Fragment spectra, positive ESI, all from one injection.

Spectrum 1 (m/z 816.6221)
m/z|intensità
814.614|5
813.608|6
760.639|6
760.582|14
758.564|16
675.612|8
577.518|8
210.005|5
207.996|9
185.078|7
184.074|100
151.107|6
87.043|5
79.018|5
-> Low-mass fragments fit 87.043 C4H7O2+, 79.018 C5H3O+. Formula: undetermined. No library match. It comes off at 10.0 min.

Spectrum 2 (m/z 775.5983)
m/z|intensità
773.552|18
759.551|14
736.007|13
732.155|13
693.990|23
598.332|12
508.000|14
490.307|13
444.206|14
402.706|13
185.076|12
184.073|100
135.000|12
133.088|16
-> Best ion formula, uncertain: C42H84N2O8P+. Estimated probability 0.52. It comes off at 7.4 min.

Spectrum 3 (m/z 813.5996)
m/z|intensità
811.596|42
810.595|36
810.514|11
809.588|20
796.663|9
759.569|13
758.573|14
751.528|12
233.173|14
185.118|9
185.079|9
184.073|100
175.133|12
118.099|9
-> Mass differences fit 3 H2O to 759.569. Formula: undetermined. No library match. It comes off at 10.2 min.

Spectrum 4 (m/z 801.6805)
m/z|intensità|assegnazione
801.682|9|C46H94N2O6P+ precursor
739.478|10|
662.614|8|C39H85NO4P+
661.600|21|
339.292|8|
195.002|10|
186.075|11|
185.076|15|
184.073|100|
157.121|8|C9H17O2+
151.995|7|
146.982|7|C4H4O4P+
133.965|7|
86.097|7|C5H12N+
-> Tentatively the lipid SM 41:1;O2 (C46H93N2O6P, [M+H]+). Estimated probability 0.57. It comes off at 8.3 min.

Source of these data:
Acquired on: maXis
Sample: run type: blank
Title: 3D WinCF Tubes
Tags: cystic fibrosis
